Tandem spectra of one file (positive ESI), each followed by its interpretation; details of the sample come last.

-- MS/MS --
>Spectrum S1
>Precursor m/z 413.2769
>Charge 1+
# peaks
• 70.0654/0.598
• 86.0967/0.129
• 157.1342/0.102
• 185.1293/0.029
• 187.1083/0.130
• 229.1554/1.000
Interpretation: Tentatively CCC(C)C(NC(=O)C(N)CC(C)C)C(=O)N1CCCC1C(=O)NC(C)C(=O)O or a related isomer (C20H36N4O5, [M+H]+). Class: Polypeptides. tR 404 s. Collision energy 30.
Peaks:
70.0654 C4H8N+
86.0967 C5H12N+
157.1342 C8H17N2O+
187.1083 C8H15N2O3+
229.1554 C11H21N2O3+

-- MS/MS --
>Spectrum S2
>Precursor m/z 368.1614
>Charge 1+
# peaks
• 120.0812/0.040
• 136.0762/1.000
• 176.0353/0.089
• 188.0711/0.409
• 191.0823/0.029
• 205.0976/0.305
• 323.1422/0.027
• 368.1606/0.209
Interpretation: Likely YW dipeptide, NC(Cc1ccc(O)cc1)C(=O)NC(Cc1c[nH]c2ccccc12)C(=O)O or a close isomer (C20H21N3O4, [M+H]+). Class: Carboxylic acids and derivatives. tR 410 s. Collision energy 30.
Structure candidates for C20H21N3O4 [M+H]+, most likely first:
YW dipeptide, NC(Cc1ccc(O)cc1)C(=O)NC(Cc1c[nH]c2ccccc12)C(=O)O 0.74
something else 0.26
Peaks:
136.0762 C8H10NO+
176.0353 C9H6NO3+
188.0711 C11H10NO2+
205.0976 C11H13N2O2+
368.1606 C20H22N3O4+ precursor

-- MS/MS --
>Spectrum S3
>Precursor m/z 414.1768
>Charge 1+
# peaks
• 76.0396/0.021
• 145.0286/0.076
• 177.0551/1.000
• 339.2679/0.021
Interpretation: Tentative composition C19H28NO9+. tR 411 s. Collision energy 30.
Peaks:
145.0286 C9H5O2+
177.0551 C10H9O3+

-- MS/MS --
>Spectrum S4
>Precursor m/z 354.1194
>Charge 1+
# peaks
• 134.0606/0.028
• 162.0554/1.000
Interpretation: Tentatively Nc1cc(C=CC(=O)OC2CC(O)(C(=O)O)CC(O)C2O)ccc1O or a related isomer (C16H19NO8, [M+H]+). Class: Organooxygen compounds. tR 411 s. Collision energy 30.
Structure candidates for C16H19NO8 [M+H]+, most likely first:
Nc1cc(C=CC(=O)OC2CC(O)(C(=O)O)CC(O)C2O)ccc1O 0.16
Nc1ccc(C=CC(=O)OC2CC(O)(C(=O)O)CC(O)C2O)cc1O 0.08
something else 0.76
Peaks:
162.0554 C9H8NO2+

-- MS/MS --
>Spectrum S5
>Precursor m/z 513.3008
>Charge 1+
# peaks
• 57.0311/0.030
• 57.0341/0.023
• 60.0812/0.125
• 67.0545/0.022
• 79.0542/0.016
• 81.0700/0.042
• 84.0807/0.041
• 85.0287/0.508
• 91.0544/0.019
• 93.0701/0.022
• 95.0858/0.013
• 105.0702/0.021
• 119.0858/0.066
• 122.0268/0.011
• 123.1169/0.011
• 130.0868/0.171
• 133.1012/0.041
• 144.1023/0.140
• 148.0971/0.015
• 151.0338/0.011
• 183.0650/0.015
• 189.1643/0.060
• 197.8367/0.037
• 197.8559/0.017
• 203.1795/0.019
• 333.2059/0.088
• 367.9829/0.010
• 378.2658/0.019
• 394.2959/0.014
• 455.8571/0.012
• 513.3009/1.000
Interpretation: Tentative formulas, best first: C26H45N2O6S+ (90% of fragment height). Assuming C26H45N2O6S+: fragment formulas: 333.2059 C20H29O4+, 189.1643 C14H21+, 144.1023 C7H14NO2+, 133.1012 C10H13+, 130.0868 C6H12NO2+, 119.0858 C9H11+, 105.0702 C8H9+, 93.0701 C7H9+, 85.0287 C4H5O2+, 84.0807 C5H10N+, 81.0700 C6H9+, 67.0545 C5H7+, 60.0812 C3H10N+, 57.0341 C3H5O+. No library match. tR 411 s. Collision energy 30.

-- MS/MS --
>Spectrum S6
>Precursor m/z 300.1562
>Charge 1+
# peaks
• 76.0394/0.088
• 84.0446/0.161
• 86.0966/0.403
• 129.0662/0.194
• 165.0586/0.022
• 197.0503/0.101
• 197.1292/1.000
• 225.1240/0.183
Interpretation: C13H22N3O5+; most likely C13H21N3O5 as [M+H]+. No structure assigned. tR 415 s. Collision energy 30.
Peaks:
76.0394 C2H6NO2+
84.0446 C4H6NO+
86.0966 C5H12N+
129.0662 C5H9N2O2+
197.1292 C10H17N2O2+
225.1240 C11H17N2O3+ loss of C2H5NO2

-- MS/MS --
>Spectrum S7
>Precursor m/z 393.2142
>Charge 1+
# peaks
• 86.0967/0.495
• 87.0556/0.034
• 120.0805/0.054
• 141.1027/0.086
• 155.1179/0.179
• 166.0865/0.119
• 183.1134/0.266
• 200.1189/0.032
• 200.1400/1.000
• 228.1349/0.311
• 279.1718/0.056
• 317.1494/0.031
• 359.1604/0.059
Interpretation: Tentatively Asn-Ile-Phe, CCC(C)C(NC(=O)C(N)CC(N)=O)C(=O)NC(Cc1ccccc1)C(=O)O or a related isomer (C19H28N4O5, [M+H]+). Class: Polypeptides. tR 415 s. Collision energy 30.
Structure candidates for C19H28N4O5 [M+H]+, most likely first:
Asn-Ile-Phe, CCC(C)C(NC(=O)C(N)CC(N)=O)C(=O)NC(Cc1ccccc1)C(=O)O 0.09
Asn-Leu-Phe, CC(C)CC(NC(=O)C(N)CC(N)=O)C(=O)NC(Cc1ccccc1)C(=O)O 0.08
something else 0.83
Peaks:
86.0967 C5H12N+
120.0805 C8H10N+
141.1027 C7H13N2O+
155.1179 C8H15N2O+
166.0865 C9H12NO2+
183.1134 C9H15N2O2+
200.1400 C9H18N3O2+
228.1349 C10H18N3O3+
279.1718 C15H23N2O3+

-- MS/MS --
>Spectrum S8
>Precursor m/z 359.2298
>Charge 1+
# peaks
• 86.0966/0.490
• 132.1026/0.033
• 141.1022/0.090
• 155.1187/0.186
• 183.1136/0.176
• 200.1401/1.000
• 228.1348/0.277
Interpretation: Tentatively Asn-Ile-Leu, CCC(C)C(NC(=O)C(N)CC(N)=O)C(=O)NC(CC(C)C)C(=O)O or a related isomer (C16H30N4O5, [M+H]+). Class: Polypeptides. tR 421 s. Collision energy 30.
Peaks:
86.0966 C5H12N+
141.1022 C7H13N2O+
155.1187 C8H15N2O+
183.1136 C9H15N2O2+
200.1401 C9H18N3O2+
228.1348 C10H18N3O3+

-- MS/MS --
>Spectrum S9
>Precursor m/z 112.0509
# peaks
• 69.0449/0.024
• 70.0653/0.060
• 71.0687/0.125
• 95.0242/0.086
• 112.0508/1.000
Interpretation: C4H6N3O+; most likely C4H5N3O as [M+H]+. No structure assigned. tR 422 s. Collision energy 30.

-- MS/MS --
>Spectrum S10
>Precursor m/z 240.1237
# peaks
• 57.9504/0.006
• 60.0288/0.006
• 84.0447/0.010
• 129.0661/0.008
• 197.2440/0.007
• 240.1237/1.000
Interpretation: Tentative composition C12H18NO4+. This ion alone may not settle the call. tR 423 s. Collision energy 30.

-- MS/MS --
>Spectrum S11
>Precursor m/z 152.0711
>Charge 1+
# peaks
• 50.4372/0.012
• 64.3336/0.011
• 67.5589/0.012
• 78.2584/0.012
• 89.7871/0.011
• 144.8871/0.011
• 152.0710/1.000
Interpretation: Tentative composition C8H10NO2+. A better scan would help confirm this. tR 426 s. Collision energy 30.

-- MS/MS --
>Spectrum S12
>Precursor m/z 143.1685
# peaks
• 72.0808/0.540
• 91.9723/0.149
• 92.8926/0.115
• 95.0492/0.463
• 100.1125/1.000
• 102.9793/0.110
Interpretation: Low-mass fragments fit 100.1125 C6H14N+, 72.0808 C4H10N+. Formula: undetermined. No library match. tR 430 s. Collision energy 30.

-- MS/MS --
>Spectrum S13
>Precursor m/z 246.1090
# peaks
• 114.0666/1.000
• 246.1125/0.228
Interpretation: C9H16N3O5+; most likely C9H15N3O5 as [M+H]+. No structure assigned. A better scan would help confirm this. tR 436 s. Collision energy 30.
Peaks:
114.0666 C4H8N3O+

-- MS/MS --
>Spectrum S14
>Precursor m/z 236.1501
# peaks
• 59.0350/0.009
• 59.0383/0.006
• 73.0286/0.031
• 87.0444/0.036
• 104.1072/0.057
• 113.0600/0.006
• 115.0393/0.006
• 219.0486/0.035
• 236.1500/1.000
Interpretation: C10H22NO5+; most likely C10H22NO5 as [M]+. No structure assigned. Class: Organonitrogen compounds. tR 438 s. Collision energy 30.
Structure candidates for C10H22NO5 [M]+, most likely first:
C[N+](C)(C)CCOC(=O)CC(O)C(O)CO (in silico) 0.13
something else 0.87
Peaks:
73.0286 C3H5O2+
87.0444 C4H7O2+
104.1072 C5H14NO+
113.0600 C6H9O2+
115.0393 C5H7O3+
236.1500 C10H22NO5+ precursor

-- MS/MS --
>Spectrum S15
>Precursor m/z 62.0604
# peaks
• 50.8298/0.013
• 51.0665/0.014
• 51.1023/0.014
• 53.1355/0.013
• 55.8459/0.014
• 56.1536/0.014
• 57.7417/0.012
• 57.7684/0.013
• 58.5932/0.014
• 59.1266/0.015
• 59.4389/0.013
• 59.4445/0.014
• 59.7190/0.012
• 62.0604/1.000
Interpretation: Ion formula C2H8NO+; adduct and structure open. Possibly formed in the source. tR 442 s. Collision energy 30.

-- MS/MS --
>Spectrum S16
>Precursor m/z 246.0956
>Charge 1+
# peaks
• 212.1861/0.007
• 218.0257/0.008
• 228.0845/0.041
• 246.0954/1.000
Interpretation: Tentative composition C8H17NNaO6+. tR 443 s. Collision energy 30.
Structure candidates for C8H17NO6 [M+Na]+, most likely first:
N-(1,3,4,5,6-pentahydroxyhexan-2-yl)acetamide, CC(=O)NC(CO)C(O)C(O)C(O)CO 0.42
something else 0.58
Peaks:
228.0845 C8H15NNaO5+ loss of H2O
246.0954 C8H17NNaO6+ precursor

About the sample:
Source: Homo sapiens
Instrument: Thermo Q Exactive Plus Orbitrap
Study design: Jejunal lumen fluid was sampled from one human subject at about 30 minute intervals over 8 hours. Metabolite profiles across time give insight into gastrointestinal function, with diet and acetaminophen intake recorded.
Material: jejunum lumen supernatant
Method: HILIC, positive mode
Time: time point 9
Run details: factor: Time point 9
Project: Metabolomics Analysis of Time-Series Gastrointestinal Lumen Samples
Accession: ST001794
